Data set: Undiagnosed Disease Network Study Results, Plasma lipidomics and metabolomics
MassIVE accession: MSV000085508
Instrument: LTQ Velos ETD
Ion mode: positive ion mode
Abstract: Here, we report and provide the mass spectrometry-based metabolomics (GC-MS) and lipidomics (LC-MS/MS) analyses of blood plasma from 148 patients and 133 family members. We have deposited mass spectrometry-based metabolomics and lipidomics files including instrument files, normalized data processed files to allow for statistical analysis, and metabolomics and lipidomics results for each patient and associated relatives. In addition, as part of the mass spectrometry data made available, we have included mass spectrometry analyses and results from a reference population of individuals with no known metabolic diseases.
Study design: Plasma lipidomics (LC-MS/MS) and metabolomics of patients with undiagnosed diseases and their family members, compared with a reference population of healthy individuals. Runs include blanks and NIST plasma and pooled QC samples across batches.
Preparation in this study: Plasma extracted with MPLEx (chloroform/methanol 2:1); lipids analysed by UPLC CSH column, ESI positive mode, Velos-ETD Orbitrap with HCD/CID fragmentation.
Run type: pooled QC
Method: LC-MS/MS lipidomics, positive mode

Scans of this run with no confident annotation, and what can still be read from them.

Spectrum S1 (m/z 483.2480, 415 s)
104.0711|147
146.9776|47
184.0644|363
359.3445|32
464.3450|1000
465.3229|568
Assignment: Best ion formula, uncertain: C23H41NaO7P+. This ion alone may not settle the call.

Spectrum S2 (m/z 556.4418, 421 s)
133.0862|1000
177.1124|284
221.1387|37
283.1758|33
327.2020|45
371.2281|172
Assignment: [M+NH4]+ of C28H58O9; a weak lead is Octaethylene glycol monododecyl ether, CCCCCCCCCCCCOCCOCCOCCOCCOCCOCCOCCOCCO or something close to it. Class: Organooxygen compounds. Confidence 0.68.
Possible structures for C28H58O9 [M+NH4]+ (probability): 68% Octaethylene glycol monododecyl ether, CCCCCCCCCCCCOCCOCCOCCOCCOCCOCCOCCOCCO; 32% something else
Assigned peaks: 133.0862 = C6H13O3+; 177.1124 = C8H17O4+; 327.2020 = C14H31O8+; 371.2281 = C16H35O9+ (loss of C12H27N)

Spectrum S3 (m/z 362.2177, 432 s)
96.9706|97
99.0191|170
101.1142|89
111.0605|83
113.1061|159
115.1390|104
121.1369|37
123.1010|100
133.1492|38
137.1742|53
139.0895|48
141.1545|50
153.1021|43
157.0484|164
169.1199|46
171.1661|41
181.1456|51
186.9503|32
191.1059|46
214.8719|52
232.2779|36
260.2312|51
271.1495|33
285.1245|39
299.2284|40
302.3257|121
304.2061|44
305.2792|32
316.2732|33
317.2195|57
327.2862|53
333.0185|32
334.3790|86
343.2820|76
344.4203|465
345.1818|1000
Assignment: The ion is C17H32NO7+. A better scan would help confirm this.

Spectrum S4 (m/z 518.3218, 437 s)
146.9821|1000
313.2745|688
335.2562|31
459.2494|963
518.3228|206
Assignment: Tentatively the lipid LPC 16:0 (C24H50NO7P, [M+Na]+). Confidence 0.64.
Assigned peaks: 146.9821 = C2H5NaO4P+; 313.2745 = C19H37O3+; 459.2494 = C21H41NaO7P+ (loss of C3H9N); 518.3228 = precursor

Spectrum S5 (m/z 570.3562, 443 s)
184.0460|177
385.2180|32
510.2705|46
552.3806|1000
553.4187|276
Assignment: The ion is C30H53NO7P+. A better scan would help confirm this. Some main peaks are unassigned, so the spectrum may be mixed.

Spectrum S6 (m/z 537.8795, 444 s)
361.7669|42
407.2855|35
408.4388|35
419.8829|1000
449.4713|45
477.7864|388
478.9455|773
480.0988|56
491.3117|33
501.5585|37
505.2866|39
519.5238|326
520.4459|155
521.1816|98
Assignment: Likely inorganic or metal-containing ion. A better scan would help confirm this. Confidence 0.78.

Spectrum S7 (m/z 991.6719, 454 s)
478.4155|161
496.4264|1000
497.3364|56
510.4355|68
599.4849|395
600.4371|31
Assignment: The ion is C48H101N2O14P2+. A better scan would help confirm this. Confidence 0.96.

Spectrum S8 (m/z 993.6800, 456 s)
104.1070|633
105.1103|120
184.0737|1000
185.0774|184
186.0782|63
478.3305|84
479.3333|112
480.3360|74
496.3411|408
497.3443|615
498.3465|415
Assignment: Best ion formula, uncertain: C48H101N2O14P2+. What was isolated is the M+2 isotope of that ion. Confidence 0.72.

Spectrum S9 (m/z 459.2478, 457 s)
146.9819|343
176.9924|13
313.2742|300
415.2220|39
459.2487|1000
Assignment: [M+Na]+ of C21H41O7P; a weak lead is C=COP(=O)(O)OCC(O)COC(=O)CCCCCCCCCCCCCCC or something close to it. Confidence 0.51.
Possible structures for C21H41O7P [M+Na]+ (probability): 25% C=COP(=O)(O)OCC(O)COC(=O)CCCCCCCCCCCCCCC; 10% CCCCCCCCCCCCCCCC(=O)OCC(O)COP1(=O)OCCO1 (in silico); 65% something else
Assigned peaks: 146.9819 = C2H5NaO4P+; 313.2742 = C19H37O3+ (loss of C2H4NaO4P); 415.2220 = C19H37NaO6P+ (loss of C2H4O); 459.2487 = precursor

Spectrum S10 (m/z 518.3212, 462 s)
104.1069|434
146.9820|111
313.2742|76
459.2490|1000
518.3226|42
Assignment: Likely the lipid LPC 16:0 (C24H50NO7P, [M+Na]+). Confidence 0.73.
Assigned peaks: 104.1069 = C5H14NO+; 146.9820 = C2H5NaO4P+; 313.2742 = C19H37O3+; 459.2490 = C21H41NaO7P+ (loss of C3H9N); 518.3226 = precursor

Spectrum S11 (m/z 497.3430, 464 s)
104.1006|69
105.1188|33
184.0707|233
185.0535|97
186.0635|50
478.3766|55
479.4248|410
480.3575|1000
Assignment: The ion is C24H51NO7P+. What was isolated is the M+1 isotope of that ion.

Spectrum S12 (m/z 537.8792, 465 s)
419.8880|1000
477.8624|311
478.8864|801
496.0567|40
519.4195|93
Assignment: Likely inorganic or metal-containing ion. Confidence 0.80.

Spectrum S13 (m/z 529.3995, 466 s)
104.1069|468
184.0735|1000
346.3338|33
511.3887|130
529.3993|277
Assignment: Candidate ion formulas, none certain: C32H53N2O4+ 0.84; C25H58N2O7P+ 0.16. If right, neutral C32H52N2O4, [M+H]+. Under C32H53N2O4+: main product ions: 511.3887 C32H51N2O3+, 104.1069 C5H14NO+. Mass differences fit H2O to 511.3887.

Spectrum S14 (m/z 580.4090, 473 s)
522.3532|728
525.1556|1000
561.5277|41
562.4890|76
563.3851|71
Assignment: Best ion formula, uncertain: C28H59N3O7P+. A better scan would help confirm this. Some main peaks are unassigned, so the spectrum may be mixed.

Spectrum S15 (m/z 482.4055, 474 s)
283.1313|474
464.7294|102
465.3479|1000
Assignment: The ion is C25H56NO7+. A better scan would help confirm this. Some main peaks are unassigned, so the spectrum may be mixed.

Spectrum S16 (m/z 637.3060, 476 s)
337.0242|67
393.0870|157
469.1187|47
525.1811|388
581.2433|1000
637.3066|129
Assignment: Best ion formula, uncertain: C33H51O8P2+. This ion alone may not settle the call. Confidence 0.68.
Assigned peaks: 337.0242 = C11H15O8P2+; 393.0870 = C15H23O8P2+; 469.1187 = C21H27O8P2+ (loss of C12H24); 525.1811 = C25H35O8P2+ (loss of C8H16); 581.2433 = C29H43O8P2+ (loss of C4H8); 637.3066 = precursor
